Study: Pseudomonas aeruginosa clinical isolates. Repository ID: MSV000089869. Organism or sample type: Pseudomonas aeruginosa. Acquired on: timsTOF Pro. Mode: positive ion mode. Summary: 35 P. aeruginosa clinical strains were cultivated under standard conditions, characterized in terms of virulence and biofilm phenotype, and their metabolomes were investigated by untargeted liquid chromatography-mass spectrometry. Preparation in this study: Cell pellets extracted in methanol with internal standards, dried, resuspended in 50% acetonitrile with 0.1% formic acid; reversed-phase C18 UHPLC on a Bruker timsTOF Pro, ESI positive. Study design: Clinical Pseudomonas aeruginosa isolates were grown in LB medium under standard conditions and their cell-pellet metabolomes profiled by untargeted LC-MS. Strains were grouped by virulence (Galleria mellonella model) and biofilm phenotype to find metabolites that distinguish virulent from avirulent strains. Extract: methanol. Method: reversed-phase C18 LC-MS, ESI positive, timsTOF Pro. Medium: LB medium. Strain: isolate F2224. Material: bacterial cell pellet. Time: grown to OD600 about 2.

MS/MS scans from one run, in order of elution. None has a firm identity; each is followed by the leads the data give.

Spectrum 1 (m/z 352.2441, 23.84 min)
57.067	7;
80.947	8;
81.018	100 "CH5O4+";
90.978	14;
93.070	7 "C7H9+";
94.026	31 "C3H5NNaO+";
95.033	10;
108.042	29 "C4H7NNaO+";
108.054	6;
122.059	13 "C5H9NNaO+";
124.088	7;
136.072	15;
149.023	10;
150.089	19 "C7H13NNaO+";
158.964	12;
165.113	30 "C7H17O4+ loss of C11H18NNa";
187.109	10;
192.099	9 "C9H15NNaO2+ loss of C9H20O2";
194.115	44 "C9H17NNaO2+ loss of C9H18O2";
210.109	8 "C9H17NNaO3+ loss of C9H18O";
216.923	7;
222.145	6
Annotation: Likely formula C18H35NO4 ([M+Na]+, ion C18H35NNaO4+). Confidence 0.73.
Candidates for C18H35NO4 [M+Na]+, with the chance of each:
- CCCCCCCCC1OOC(CCCCCCCC(N)=O)O1 (in silico), p=19%
- other, p=81%

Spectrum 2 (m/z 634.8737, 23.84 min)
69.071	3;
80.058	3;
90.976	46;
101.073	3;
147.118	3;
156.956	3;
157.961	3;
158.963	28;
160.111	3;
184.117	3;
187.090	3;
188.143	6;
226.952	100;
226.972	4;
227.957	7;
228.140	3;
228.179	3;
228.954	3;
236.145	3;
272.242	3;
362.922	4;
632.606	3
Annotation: Reads as inorganic or metal-containing ion. Confidence 0.80.

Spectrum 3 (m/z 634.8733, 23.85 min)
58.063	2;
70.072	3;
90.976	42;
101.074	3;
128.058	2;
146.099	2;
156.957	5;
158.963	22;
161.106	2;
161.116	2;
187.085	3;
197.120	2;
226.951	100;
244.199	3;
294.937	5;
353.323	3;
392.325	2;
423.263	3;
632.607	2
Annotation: Reads as inorganic or metal-containing ion. Confidence 0.80.

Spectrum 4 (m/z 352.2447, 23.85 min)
45.031	5;
55.054	3;
80.946	9;
81.018	100 "CH5O4+";
90.977	20;
94.028	18;
95.033	9;
108.041	4 "C4H7NNaO+";
109.049	4;
123.068	4;
136.076	5 "C8H10NO+";
150.090	18 "C7H13NNaO+";
158.965	5;
165.112	12 "C7H17O4+ loss of C11H18NNa";
181.085	4 "C8H14NaO3+ loss of C10H21NO";
194.115	35 "C9H17NNaO2+ loss of C9H18O2";
195.119	10;
210.112	14;
211.095	5 "C9H16NaO4+ loss of C9H19N";
237.109	5 "C11H18NaO4+ loss of C7H17N";
283.108	4;
293.138	5
Annotation: Likely formula C18H35NO4 ([M+Na]+, ion C18H35NNaO4+). Confidence 0.73.
Candidates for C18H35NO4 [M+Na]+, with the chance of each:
- CCCCCCCCC1OOC(CCCCCCCC(N)=O)O1 (in silico), p=19%
- other, p=81%

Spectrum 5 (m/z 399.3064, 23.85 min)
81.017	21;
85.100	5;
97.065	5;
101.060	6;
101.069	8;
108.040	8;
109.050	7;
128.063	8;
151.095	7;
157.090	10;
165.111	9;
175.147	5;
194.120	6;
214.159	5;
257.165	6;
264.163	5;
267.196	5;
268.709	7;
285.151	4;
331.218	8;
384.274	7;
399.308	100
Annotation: By mass alone: 109.050 C3H9O4+, 101.060 C5H9O2+, 97.065 C6H9O+. Formula: undetermined. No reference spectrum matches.

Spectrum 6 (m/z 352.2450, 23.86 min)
80.947	16;
81.018	100 "CH5O4+";
90.975	8;
94.026	28 "C3H5NNaO+";
95.021	5;
95.032	4;
108.041	8;
121.101	3;
122.058	8 "C5H9NNaO+";
134.096	5 "C9H12N+";
149.019	4;
150.088	14 "C7H13NNaO+";
164.109	4;
165.110	8;
179.106	4 "C11H15O2+ loss of C7H20NNaO2";
181.085	3;
194.116	67 "C9H17NNaO2+ loss of C9H18O2";
210.113	8;
217.043	2;
223.092	3;
234.115	3;
293.138	3
Annotation: Likely formula C18H35NO4 ([M+Na]+, ion C18H35NNaO4+). Confidence 0.75.
Candidates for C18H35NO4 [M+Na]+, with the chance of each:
- CCCCCCCCC1OOC(CCCCCCCC(N)=O)O1 (in silico), p=19%
- other, p=81%

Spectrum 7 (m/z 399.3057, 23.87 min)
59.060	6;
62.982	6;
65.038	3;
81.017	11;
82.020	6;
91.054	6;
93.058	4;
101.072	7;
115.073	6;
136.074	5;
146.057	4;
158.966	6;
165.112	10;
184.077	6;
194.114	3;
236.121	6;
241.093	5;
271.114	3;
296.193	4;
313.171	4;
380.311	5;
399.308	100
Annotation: By mass alone: 101.072 C4H9N2O+, 91.054 C7H7+, 65.038 C5H5+, 59.060 C2H7N2+. Often a marker: 91.054 (benzyl or tropylium); isomers are possible. Formula: undetermined. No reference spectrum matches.

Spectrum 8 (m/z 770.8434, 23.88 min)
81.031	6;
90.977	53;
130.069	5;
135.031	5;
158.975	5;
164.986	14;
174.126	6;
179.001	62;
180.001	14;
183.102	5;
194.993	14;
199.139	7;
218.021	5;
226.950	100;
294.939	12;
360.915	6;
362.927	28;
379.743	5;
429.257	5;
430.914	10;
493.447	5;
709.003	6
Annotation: Likely salt cluster ion: C8H15O23P2Na10+. Confidence 0.56.

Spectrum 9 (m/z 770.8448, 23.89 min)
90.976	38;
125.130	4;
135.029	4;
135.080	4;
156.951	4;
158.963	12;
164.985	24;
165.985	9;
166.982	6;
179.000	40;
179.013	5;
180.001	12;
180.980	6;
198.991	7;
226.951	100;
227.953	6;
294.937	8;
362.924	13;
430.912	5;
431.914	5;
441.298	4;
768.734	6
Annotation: Likely salt cluster ion: C8H15O23P2Na10+. Confidence 0.56.

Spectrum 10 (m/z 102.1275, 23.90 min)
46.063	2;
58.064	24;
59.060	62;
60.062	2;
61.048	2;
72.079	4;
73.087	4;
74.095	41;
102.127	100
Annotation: Ion formula C6H16N+; adduct and structure open. A better scan would help confirm this.

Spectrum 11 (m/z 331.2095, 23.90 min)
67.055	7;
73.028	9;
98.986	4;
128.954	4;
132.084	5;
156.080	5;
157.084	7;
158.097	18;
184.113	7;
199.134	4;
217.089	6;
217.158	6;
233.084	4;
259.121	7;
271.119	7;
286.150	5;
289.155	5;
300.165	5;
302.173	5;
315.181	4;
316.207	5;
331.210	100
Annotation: By mass alone: 73.028 C3H5O2+. Formula: undetermined. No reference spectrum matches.

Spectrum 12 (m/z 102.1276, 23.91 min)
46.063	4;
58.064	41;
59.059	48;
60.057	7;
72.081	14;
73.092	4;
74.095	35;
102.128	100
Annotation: Ion formula C6H16N+; adduct and structure open. A better scan would help confirm this.

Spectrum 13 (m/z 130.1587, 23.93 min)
46.064	21;
59.059	39;
60.042	10;
62.929	6;
62.999	10;
83.062	4;
84.080	7;
85.996	5;
86.096	4;
88.111	100 "C5H14N+ loss of C3H6";
89.117	13;
130.159	41 "C8H20N+ precursor"
Annotation: Ion formula C8H20N+; adduct and structure open. Likely class: Organonitrogen compounds. A better scan would help confirm this. Confidence 0.98.

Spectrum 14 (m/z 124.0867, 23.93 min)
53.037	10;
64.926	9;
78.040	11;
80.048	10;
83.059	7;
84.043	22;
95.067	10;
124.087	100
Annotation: Tentative composition C6H10N3+.

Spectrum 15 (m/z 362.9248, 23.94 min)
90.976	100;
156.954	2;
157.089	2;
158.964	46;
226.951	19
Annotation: Likely salt cluster ion: C5H5O10Na6+. Confidence 0.94.

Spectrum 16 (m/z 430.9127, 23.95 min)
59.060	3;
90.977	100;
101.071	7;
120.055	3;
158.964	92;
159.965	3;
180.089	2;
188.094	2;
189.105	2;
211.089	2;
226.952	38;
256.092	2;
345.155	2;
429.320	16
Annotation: Reads as inorganic or metal-containing ion. Confidence 0.80.

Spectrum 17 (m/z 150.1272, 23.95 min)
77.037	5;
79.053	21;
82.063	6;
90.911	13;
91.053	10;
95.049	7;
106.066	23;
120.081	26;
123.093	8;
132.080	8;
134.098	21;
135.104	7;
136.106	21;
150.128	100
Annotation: Ion formula C10H16N+; adduct and structure open. A better scan would help confirm this.

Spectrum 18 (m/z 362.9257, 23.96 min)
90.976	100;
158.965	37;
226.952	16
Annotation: Reads as inorganic or metal-containing ion. Confidence 0.80.

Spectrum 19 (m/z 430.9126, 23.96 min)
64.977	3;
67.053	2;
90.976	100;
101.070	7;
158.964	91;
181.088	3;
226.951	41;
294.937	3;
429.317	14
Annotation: Reads as inorganic or metal-containing ion. Confidence 0.80.

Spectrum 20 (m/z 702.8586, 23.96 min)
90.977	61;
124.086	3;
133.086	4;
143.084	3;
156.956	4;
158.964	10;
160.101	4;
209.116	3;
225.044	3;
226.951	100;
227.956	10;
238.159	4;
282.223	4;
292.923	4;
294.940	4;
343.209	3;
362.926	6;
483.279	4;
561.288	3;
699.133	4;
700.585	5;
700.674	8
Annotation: Likely salt cluster ion: C7H14O21P2Na9+. A better scan would help confirm this. Confidence 0.78.

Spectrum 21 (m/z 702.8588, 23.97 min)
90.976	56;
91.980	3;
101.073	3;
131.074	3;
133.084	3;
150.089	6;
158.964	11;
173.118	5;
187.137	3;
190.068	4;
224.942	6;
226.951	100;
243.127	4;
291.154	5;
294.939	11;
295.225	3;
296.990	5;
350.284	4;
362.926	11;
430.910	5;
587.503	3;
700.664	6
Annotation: Likely salt cluster ion: C7H14O21P2Na9+. A better scan would help confirm this. Confidence 0.78.

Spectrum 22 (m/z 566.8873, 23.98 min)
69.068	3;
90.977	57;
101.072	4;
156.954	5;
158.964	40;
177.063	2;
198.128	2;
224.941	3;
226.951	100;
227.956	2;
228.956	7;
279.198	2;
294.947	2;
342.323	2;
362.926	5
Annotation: Reads as inorganic or metal-containing ion. Confidence 0.80.
